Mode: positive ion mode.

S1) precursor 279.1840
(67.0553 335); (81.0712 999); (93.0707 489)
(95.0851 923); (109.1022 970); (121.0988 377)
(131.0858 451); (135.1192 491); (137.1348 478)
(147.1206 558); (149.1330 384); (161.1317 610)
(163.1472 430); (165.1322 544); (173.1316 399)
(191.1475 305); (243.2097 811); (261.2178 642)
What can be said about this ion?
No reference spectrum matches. No formula scored well. Fragments with one fitting formula: 149.1330 C11H17+, 131.0858 C10H11+, 95.0851 C7H11+, 93.0707 C7H9+. Elutes at 7.2 min.

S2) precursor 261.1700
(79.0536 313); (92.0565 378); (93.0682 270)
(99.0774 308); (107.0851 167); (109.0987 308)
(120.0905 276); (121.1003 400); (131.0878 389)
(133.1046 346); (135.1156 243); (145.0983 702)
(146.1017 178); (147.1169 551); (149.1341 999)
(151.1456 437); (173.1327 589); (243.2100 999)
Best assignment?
Ion formula probably C13H25O5+. The call may need more than this one scan. Elutes at 7.2 min.

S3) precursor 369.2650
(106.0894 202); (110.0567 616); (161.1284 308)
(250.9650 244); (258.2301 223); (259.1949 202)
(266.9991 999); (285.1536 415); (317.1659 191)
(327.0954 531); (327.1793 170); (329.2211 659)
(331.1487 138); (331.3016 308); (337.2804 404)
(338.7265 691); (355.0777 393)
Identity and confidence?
Reads as siloxane background ion. This scan alone may not settle the call. Elutes at 7.2 min.

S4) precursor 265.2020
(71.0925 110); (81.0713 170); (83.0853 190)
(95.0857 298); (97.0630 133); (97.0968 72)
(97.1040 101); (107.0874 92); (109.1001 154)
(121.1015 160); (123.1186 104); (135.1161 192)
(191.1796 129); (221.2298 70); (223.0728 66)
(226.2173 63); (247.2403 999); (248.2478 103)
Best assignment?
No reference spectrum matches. No formula scored well. Elutes at 7.0 min.

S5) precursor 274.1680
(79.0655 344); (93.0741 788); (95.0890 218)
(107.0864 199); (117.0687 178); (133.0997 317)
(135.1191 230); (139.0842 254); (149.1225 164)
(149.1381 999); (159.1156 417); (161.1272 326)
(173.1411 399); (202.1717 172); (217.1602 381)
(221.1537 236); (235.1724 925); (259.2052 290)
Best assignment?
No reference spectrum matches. No formula scored well. Fragments with one fitting formula: 107.0864 C8H11+. Elutes at 7.1 min.

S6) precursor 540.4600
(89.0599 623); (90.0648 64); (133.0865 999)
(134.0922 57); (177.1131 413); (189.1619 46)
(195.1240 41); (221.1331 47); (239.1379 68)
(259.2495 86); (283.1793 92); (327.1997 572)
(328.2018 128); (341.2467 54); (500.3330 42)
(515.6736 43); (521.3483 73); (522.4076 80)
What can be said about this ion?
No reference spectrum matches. No formula scored well. Fragments with one fitting formula: 133.0865 C6H13O3+, 89.0599 C4H9O2+. Elutes at 7.1 min.

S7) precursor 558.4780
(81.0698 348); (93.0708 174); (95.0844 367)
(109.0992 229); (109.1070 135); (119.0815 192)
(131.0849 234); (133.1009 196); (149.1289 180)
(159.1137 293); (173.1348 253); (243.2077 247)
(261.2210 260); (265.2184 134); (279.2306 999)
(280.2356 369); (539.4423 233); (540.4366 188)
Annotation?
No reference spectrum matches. No formula scored well. Fragments with one fitting formula: 149.1289 C6H17N2O2+, 133.1009 C10H13+, 119.0815 C4H11N2O2+, 93.0708 C7H9+, 81.0698 C6H9+. Elutes at 7.2 min.

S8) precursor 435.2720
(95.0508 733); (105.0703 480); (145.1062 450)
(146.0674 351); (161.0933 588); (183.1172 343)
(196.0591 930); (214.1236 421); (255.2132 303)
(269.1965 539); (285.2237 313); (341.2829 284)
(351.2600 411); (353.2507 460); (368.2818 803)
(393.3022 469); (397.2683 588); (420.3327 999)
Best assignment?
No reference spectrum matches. No formula scored well. Fragments with one fitting formula: 105.0703 C8H9+. Elutes at 7.0 min.

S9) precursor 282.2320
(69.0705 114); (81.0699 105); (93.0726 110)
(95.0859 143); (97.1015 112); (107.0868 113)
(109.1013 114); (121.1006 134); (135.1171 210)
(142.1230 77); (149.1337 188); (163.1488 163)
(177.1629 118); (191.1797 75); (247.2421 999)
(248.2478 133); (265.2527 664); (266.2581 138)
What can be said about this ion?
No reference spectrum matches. No formula scored well. Fragments with one fitting formula: 81.0699 C6H9+, 69.0705 C5H9+. Elutes at 7.0 min.

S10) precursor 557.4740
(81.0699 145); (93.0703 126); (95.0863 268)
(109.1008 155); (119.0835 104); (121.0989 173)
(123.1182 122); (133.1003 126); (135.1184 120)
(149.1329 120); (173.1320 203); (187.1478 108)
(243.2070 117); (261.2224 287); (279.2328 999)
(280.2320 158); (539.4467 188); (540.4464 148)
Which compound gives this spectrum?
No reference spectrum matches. No formula scored well. Mass differences fit NH3 to 540.4464. Fragments with one fitting formula: 149.1329 C11H17+, 109.1008 C8H13+, 95.0863 C7H11+, 93.0703 C7H9+, 81.0699 C6H9+. Elutes at 7.2 min.

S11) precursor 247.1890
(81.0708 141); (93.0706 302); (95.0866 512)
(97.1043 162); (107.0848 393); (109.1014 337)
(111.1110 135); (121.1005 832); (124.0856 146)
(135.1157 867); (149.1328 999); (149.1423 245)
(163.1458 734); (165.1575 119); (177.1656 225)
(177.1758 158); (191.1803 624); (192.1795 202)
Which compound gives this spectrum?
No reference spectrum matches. No formula scored well. Elutes at 7.0 min.

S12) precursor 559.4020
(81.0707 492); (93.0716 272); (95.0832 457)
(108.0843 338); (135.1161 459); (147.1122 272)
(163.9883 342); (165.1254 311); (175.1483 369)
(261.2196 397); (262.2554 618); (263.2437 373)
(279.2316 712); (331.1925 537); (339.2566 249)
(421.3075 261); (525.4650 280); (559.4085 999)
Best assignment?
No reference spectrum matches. No formula scored well. Fragments with one fitting formula: 81.0707 C6H9+. Elutes at 7.1 min.

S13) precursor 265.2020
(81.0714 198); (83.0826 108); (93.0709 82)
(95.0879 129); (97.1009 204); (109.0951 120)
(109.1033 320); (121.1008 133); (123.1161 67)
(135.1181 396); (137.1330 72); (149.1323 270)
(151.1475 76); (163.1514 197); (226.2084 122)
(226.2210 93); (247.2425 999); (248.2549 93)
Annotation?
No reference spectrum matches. No formula scored well. Elutes at 7.0 min.

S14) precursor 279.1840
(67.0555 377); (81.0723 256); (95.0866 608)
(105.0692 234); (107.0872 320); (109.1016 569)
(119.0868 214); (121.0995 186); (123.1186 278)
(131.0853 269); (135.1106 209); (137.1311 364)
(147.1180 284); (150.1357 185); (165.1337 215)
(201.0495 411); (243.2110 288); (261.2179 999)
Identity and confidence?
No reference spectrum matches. No formula scored well. Fragments with one fitting formula: 131.0853 C10H11+, 109.1016 C8H13+. Elutes at 7.1 min.

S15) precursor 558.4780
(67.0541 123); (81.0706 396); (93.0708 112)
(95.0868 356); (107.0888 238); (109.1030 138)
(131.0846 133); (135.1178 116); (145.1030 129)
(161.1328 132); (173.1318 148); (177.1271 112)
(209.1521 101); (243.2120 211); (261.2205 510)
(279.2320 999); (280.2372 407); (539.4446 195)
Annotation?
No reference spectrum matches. No formula scored well. Fragments with one fitting formula: 161.1328 C12H17+, 135.1178 C10H15+, 93.0708 C7H9+, 81.0706 C6H9+, 67.0541 C5H7+. Elutes at 7.1 min.

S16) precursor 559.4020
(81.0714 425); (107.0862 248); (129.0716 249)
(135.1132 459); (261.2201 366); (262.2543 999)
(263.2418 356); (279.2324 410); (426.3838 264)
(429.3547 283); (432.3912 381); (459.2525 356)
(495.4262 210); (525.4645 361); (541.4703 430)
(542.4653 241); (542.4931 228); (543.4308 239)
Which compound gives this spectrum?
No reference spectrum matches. No formula scored well. Fragments with one fitting formula: 135.1132 C5H15N2O2+, 107.0862 C8H11+. Elutes at 7.1 min.

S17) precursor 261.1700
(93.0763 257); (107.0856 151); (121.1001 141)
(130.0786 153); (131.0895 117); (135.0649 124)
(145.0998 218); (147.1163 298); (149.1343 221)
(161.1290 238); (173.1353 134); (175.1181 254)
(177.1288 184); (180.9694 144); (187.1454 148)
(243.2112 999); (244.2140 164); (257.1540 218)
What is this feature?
Ion formula probably C13H25O5+. The call may need more than this one scan. Elutes at 7.2 min.

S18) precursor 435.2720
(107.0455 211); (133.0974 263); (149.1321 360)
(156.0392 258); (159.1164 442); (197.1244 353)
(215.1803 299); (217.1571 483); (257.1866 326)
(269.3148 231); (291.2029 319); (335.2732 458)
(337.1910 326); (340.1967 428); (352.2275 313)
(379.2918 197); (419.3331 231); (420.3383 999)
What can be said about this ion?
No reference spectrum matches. No formula scored well. Fragments with one fitting formula: 149.1321 C11H17+, 133.0974 C5H13N2O2+. Elutes at 7.0 min.

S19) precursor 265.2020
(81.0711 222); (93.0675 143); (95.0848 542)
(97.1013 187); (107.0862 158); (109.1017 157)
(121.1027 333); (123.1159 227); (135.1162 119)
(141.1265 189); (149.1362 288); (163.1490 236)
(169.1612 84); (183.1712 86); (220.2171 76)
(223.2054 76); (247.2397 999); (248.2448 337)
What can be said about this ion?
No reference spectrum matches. No formula scored well. Elutes at 7.0 min.

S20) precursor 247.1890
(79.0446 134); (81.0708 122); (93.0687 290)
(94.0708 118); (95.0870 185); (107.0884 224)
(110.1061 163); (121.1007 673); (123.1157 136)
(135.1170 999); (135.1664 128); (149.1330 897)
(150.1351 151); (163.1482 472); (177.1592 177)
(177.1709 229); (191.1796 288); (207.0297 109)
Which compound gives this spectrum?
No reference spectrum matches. No formula scored well. Elutes at 7.0 min.

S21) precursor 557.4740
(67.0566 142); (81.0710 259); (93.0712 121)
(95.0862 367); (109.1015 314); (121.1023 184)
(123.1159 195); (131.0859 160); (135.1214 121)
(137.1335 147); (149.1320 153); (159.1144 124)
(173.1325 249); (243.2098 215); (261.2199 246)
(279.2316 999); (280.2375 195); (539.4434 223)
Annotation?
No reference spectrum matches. No formula scored well. Fragments with one fitting formula: 173.1325 C13H17+, 137.1335 C10H17+, 131.0859 C10H11+, 109.1015 C8H13+, 95.0862 C7H11+. Elutes at 7.2 min.

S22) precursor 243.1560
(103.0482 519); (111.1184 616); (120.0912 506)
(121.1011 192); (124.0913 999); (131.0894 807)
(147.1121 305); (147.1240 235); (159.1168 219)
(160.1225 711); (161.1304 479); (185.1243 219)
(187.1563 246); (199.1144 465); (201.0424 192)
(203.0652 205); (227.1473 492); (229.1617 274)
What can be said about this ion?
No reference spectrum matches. No formula scored well. Fragments with one fitting formula: 147.1240 C5H15N4O+. Elutes at 7.2 min.

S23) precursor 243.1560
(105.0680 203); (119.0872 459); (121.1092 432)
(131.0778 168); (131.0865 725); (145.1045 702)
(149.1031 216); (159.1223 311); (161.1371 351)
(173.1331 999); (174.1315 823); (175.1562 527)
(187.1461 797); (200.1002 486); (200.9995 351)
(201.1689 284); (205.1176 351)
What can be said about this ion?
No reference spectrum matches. No formula scored well. Elutes at 7.2 min.

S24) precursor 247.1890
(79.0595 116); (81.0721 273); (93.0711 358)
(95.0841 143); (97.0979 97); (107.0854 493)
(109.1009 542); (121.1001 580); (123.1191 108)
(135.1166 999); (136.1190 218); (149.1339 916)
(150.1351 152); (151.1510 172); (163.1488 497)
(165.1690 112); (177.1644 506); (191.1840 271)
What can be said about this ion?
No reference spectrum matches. No formula scored well. Elutes at 7.0 min.

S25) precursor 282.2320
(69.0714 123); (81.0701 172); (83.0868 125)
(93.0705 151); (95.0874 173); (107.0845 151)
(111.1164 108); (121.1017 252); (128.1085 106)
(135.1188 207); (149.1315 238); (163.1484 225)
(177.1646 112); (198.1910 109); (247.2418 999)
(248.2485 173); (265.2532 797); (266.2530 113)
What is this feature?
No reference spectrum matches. No formula scored well. Fragments with one fitting formula: 81.0701 C6H9+. Elutes at 7.0 min.

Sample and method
Organism: Lecanicillium psalliotae
Instrument: Xevo TQ MS
Strain: H35
Medium: brown rice
Project: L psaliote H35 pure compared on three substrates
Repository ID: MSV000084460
